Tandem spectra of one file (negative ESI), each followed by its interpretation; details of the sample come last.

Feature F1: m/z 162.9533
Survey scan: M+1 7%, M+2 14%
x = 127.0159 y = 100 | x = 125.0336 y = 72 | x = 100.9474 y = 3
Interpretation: Likely inorganic or metal-containing ion. A better scan would help confirm this. (p = 0.78). Eluted at 47.8 min. CE 35.

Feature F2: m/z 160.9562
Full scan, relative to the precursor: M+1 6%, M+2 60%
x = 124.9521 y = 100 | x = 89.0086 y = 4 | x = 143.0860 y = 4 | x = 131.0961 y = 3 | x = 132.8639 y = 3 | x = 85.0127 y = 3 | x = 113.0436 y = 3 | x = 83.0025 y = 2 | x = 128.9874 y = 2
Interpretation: Tentative composition C6H3Cl2O-. Possibly formed in the source. Much of the strong signal is not assigned to this ion. Eluted at 47.8 min. CE 35.

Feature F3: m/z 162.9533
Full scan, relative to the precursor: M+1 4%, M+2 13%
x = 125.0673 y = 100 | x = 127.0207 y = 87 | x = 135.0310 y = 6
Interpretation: Likely inorganic or metal-containing ion. A better scan would help confirm this. (p = 0.78). Eluted at 47.8 min. CE 35.

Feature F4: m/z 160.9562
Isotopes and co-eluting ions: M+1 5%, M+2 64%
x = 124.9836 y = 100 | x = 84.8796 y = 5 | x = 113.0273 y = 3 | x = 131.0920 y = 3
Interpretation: Tentative composition C6H3Cl2O-. Much of the strong signal is not assigned to this ion. Eluted at 47.8 min. CE 35.

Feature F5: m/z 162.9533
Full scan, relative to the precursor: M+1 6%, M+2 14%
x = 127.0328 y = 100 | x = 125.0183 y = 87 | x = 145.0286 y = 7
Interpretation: Likely inorganic or metal-containing ion. A better scan would help confirm this. (p = 0.78). Eluted at 47.8 min. CE 35.

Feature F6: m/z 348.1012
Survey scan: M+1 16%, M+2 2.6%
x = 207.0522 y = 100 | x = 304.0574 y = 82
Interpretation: Tentatively Ampicillin, CC1(C)SC2C(NC(=O)C(N)c3ccccc3)C(=O)N2C1C(=O)O or a related isomer (C16H19N3O4S, [M-H]-). A better scan would help confirm this. (p = 0.56). Eluted at 47.8 min. CE 35.
Possible structures for C16H19N3O4S [M-H]- (probability): 56% Ampicillin, CC1(C)SC2C(NC(=O)C(N)c3ccccc3)C(=O)N2C1C(=O)O; 3% CC1(C)SC2CN(NC(=O)Cc3ccccc3)C(=O)N2C1C(=O)O; 3% CC1(C(=O)O)CSC2C(NC(=O)C(N)c3ccccc3)C(=O)N2C1; 38% something else

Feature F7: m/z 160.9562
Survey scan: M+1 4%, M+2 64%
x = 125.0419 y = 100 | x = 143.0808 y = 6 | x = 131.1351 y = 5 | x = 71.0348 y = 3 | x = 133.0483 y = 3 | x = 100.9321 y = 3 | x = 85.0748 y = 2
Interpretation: Tentative composition C6H3Cl2O-. Possibly formed in the source. Much of the strong signal is not assigned to this ion. Eluted at 47.8 min. CE 35.

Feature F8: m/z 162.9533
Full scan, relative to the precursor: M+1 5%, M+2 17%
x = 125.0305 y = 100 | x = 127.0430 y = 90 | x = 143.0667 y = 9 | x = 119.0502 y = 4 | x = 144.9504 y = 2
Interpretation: Likely inorganic or metal-containing ion. A better scan would help confirm this. (p = 0.78). Eluted at 47.9 min. CE 35.

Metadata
Listed for the study as a whole: Jatropha curcas, blank sample
Acquired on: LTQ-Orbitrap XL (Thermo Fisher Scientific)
Sample: tissue: fruit; organism: Jatropha curcas; dev stage: stage 3; isolate: KDRI2022_SE15_JC0003
Project: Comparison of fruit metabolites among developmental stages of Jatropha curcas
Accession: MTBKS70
